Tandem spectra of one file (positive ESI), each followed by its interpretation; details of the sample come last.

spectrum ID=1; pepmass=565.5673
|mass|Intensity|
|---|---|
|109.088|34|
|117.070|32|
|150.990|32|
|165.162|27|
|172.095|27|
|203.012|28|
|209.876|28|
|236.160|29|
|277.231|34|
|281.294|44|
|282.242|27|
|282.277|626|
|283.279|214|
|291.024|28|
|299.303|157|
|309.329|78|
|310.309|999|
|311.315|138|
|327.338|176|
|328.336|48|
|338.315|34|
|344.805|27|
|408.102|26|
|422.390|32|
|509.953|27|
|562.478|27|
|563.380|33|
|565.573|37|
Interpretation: Likely N-[2-(hexadecanoylamino)ethyl]octadecanamide, CCCCCCCCCCCCCCCCCC(=O)NCCNC(=O)CCCCCCCCCCCCCCC or a close isomer (C36H72N2O2, [M+H]+). Class: Fatty Acyls. A better scan would help confirm this. (p = 0.74). Eluted at 9.0 min.
Chance of each structure for C36H72N2O2 [M+H]+: N-[2-(hexadecanoylamino)ethyl]octadecanamide, CCCCCCCCCCCCCCCCCC(=O)NCCNC(=O)CCCCCCCCCCCCCCC, p=0.74; other, p=0.26
Assigned peaks: 327.338 C20H43N2O+; 310.309 C20H40NO+; 281.294 C18H37N2+

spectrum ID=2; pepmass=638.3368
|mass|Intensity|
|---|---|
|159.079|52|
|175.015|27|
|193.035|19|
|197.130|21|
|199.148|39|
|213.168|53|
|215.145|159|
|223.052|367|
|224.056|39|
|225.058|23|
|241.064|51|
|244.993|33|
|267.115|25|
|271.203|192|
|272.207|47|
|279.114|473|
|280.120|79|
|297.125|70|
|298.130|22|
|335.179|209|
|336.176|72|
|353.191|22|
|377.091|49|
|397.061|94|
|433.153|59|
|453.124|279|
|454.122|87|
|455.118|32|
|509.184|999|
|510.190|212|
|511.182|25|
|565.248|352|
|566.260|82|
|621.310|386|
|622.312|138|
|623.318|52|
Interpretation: Tentatively CC(C)(C)c1ccc(OP2OCC3(CO2)COP(=O)(Oc2ccc(C(C)(C)C)cc2C(C)(C)C)OC3)c(C(C)(C)C)c1 (C33H50O7P2, [M+NH4]+). (p = 0.53). Eluted at 9.1 min.
Chance of each structure for C33H50O7P2 [M+NH4]+: CC(C)(C)c1ccc(OP2OCC3(CO2)COP(=O)(Oc2ccc(C(C)(C)C)cc2C(C)(C)C)OC3)c(C(C)(C)C)c1, p=0.53; other, p=0.47
Assigned peaks: 621.310 C33H51O7P2+ (NH3 lost); 565.248 C29H43O7P2+ (C4H11N lost); 509.184 C25H35O7P2+; 453.124 C21H27O7P2+; 433.153 C19H31O7P2+; 397.061 C17H19O7P2+; 377.091 C15H23O7P2+; 335.179 C26H23+; 297.125 C15H22O4P+; 279.114 C15H20O3P+; 223.052 C11H12O3P+

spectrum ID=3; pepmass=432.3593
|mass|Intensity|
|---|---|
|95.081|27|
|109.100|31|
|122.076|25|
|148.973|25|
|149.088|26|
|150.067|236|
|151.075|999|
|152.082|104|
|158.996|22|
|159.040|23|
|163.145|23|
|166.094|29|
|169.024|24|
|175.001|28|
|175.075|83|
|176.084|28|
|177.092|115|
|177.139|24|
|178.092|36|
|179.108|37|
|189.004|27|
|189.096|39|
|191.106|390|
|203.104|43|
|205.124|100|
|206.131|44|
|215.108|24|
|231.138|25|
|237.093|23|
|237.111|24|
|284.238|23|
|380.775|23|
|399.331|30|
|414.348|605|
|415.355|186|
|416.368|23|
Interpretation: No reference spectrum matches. Tentative formulas, best first: C24H51NO3P+ 0.24; C26H46N3O2+ 0.19. Losses from the precursor: H2O to 414.348. Small ions: 152.082 C7H10N3O+. Eluted at 8.5 min.

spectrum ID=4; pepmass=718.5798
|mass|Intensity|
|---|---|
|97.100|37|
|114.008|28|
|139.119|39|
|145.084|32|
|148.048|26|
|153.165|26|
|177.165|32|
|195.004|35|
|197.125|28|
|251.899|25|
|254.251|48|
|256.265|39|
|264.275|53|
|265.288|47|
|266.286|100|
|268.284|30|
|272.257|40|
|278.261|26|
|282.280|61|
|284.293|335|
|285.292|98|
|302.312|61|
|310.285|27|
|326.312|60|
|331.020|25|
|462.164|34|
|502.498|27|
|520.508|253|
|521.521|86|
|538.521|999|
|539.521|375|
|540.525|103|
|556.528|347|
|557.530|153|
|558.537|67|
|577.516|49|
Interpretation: Probably HexCer 34:0;O3, C40H79NO9, as [M+H]+. (p = 0.73). Eluted at 9.3 min.
Assigned peaks: 556.528 C34H70NO4+; 538.521 C34H68NO3+; 520.508 C34H66NO2+; 284.293 C18H38NO+; 282.280 C18H36NO+; 265.288 C19H37+

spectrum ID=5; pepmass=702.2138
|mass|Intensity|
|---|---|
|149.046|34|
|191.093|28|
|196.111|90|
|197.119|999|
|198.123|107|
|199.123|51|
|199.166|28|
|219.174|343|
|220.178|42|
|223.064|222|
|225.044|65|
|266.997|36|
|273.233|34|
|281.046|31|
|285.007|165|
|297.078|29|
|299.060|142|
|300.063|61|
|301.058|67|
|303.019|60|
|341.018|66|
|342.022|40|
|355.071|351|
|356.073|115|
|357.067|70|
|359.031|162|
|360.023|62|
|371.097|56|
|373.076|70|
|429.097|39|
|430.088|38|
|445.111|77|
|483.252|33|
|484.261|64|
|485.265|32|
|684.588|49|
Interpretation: Reads as siloxane background ion. (p = 0.95). Eluted at 9.3 min.

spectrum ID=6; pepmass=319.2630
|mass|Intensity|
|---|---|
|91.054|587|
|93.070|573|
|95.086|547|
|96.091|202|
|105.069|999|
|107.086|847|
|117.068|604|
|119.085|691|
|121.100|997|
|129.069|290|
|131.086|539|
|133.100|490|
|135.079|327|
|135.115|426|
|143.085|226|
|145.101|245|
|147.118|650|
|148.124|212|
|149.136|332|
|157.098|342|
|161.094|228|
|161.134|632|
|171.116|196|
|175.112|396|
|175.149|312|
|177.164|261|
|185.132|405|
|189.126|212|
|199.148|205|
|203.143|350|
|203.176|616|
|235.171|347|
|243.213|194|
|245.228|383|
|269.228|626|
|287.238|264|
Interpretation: A weak lead: FA 20:4 methyl ester, C21H34O2, [M+H]+. (p = 0.58). Eluted at 8.7 min.
Assigned peaks: 287.238 C20H31O+ (CH4O lost); 203.143 C14H19O+; 177.164 C13H21+; 175.112 C12H15O+; 171.116 C13H15+; 145.101 C11H13+; 143.085 C11H11+; 133.100 C10H13+; 131.086 C10H11+; 129.069 C10H9+; 121.100 C9H13+; 119.085 C9H11+; 107.086 C8H11+; 105.069 C8H9+; 95.086 C7H11+; 93.070 C7H9+; 91.054 C7H7+

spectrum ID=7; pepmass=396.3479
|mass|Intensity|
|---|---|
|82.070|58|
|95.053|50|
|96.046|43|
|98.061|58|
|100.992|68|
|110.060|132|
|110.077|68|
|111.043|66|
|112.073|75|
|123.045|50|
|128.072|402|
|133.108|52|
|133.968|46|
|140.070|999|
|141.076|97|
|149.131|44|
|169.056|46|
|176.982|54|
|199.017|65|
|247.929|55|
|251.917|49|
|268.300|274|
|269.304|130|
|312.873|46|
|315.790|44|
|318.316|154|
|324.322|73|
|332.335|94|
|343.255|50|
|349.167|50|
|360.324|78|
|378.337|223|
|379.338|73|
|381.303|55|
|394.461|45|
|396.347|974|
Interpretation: The ion is C24H46NO3+. A better scan would help confirm this. (p = 0.90). Eluted at 9.0 min.
Chance of each structure: 1-(2-hydroxyethyl)-3-octadecylpyrrole-2,5-diol, CCCCCCCCCCCCCCCCCCc1cc(O)n(CCO)c1O as [M+H]+, p=0.13; 5beta-Cholane-3alpha,7alpha,12alpha-triol, CCCC(C)C1CCC2C3C(O)CC4CC(O)CCC4(C)C3CC(O)C12C as [M+NH4]+, p=0.03; other, p=0.84
Assigned peaks: 396.347 C24H46NO3+ precursor; 378.337 C24H44NO2+ (H2O lost); 360.324 C24H42NO+ (2 H2O lost); 318.316 C22H40N+ (C2H6O3 lost); 268.300 C18H38N+; 140.070 C7H10NO2+; 123.045 C7H7O2+; 110.060 C6H8NO+; 98.061 C5H8NO+

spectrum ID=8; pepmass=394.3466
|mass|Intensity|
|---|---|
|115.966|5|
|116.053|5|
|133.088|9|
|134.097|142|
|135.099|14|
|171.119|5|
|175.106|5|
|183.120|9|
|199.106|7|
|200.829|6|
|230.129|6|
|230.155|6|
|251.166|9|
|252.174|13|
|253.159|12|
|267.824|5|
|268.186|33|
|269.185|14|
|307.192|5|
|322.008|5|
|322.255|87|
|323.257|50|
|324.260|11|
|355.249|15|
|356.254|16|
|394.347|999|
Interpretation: The ion is C28H44N+. A better scan would help confirm this. Eluted at 9.7 min.

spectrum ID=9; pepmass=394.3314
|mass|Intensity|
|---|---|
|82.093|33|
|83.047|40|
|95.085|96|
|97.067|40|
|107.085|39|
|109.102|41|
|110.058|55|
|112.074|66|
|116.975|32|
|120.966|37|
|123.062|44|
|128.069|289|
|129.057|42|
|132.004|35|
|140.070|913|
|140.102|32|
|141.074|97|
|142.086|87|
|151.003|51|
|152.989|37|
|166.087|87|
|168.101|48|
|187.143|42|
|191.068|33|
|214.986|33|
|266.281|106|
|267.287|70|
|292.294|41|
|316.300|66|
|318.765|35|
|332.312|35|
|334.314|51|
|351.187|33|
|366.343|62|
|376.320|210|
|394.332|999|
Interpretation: The ion is C24H44NO3+. A better scan would help confirm this. (p = 0.97). Eluted at 8.5 min.
Assigned peaks: 394.332 C24H44NO3+ precursor; 376.320 C24H42NO2+ (H2O lost); 316.300 C22H38N+ (C2H6O3 lost); 168.101 C9H14NO2+; 142.086 C7H12NO2+; 140.070 C7H10NO2+; 109.102 C8H13+; 107.085 C8H11+; 95.085 C7H11+

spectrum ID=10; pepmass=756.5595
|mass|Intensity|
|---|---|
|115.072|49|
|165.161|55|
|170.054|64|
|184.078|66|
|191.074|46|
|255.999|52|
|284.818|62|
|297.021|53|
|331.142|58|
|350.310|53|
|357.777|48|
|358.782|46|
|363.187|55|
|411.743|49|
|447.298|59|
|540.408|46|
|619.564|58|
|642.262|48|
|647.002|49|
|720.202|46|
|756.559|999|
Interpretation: The ion is C40H79NNaO10+. This ion alone may not settle the call. Eluted at 9.2 min.

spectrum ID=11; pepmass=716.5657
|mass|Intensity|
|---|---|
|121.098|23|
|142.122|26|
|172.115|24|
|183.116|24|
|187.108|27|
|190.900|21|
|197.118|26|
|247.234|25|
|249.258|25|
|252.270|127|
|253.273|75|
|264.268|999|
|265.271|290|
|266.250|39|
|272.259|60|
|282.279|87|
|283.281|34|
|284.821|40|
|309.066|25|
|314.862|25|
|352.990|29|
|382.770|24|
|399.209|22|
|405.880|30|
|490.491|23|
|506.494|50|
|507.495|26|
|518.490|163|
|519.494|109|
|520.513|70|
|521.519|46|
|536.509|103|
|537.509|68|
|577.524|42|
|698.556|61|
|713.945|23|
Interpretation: Probably HexCer 34:1;O3, C40H77NO9, as [M+H]+. A better scan would help confirm this. (p = 0.71). Eluted at 9.5 min.
Assigned peaks: 698.556 C40H76NO8+ (H2O lost); 519.494 C38H63+; 506.494 C33H64NO2+; 282.279 C18H36NO+; 272.259 C16H34NO2+; 264.268 C18H34N+

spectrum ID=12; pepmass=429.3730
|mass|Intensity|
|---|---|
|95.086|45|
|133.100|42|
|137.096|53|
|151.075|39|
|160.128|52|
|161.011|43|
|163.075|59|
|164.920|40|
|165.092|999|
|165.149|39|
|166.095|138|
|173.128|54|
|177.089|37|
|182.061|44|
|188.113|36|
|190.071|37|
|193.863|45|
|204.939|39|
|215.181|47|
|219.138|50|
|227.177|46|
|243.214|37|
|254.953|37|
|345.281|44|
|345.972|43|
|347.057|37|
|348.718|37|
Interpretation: Ion formula probably C29H49O2+. (p = 0.80). Eluted at 8.8 min.
Assigned peaks: 219.138 C14H19O2+; 165.092 C10H13O2+; 163.075 C10H11O2+; 137.096 C9H13O+; 133.100 C10H13+; 95.086 C7H11+

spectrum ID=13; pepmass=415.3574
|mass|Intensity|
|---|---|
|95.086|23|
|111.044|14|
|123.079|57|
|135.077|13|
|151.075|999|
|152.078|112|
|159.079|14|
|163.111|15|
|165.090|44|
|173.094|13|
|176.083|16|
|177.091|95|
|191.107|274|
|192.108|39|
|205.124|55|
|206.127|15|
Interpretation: Ion C28H47O2+, likely [M+H]+ of C28H46O2; structure open. (p = 0.70). Eluted at 8.5 min.
Chance of each structure for C28H46O2 [M+H]+: CC(C)=CCCC(C)CCCC(C)CCCC1(C)CCc2cc(O)c(C)c(C)c2O1, p=0.28; CC(C)=CCCC(C)CCCC(C)CCCC1(C)CCc2c(C)c(O)cc(C)c2O1, p=0.13; other, p=0.59
Assigned peaks: 191.107 C12H15O2+; 177.091 C11H13O2+; 165.090 C10H13O2+; 151.075 C9H11O2+

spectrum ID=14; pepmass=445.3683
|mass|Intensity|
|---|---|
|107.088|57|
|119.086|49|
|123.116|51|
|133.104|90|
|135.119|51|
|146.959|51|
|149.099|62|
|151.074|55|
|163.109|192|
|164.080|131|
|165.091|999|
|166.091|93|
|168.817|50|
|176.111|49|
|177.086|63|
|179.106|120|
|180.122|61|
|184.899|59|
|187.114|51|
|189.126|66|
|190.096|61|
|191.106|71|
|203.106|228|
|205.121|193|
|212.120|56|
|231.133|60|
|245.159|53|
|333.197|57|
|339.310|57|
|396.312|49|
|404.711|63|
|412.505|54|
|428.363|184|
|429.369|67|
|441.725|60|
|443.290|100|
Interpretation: Ion C29H49O3+, likely [M+H]+ of C29H48O3; structure open. Class: Prenol lipids. (p = 0.72). Eluted at 8.8 min.
Assigned peaks: 428.363 C29H48O2+•; 205.121 C13H17O2+; 203.106 C13H15O2+; 191.106 C12H15O2+; 179.106 C11H15O2+; 165.091 C10H13O2+; 151.074 C9H11O2+; 119.086 C9H11+

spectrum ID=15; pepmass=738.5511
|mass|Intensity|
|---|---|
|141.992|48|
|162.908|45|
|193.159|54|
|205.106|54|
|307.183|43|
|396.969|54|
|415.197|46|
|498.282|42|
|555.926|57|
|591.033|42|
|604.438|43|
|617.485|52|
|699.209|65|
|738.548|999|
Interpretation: The ion is C40H77NNaO9+. This ion alone may not settle the call. Eluted at 9.5 min.

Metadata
Species: Mus musculus
Acquired on: impact
Sample: material: caecum tissue; health: healthy; method: C18 RP-UHPLC, Bruker Maxis Impact, positive ESI; extract: methanol-water (1:1)
Study: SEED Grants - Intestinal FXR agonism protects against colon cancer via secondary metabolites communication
Keywords: SEED Grants, Mouse, GNPS, Metabolomics
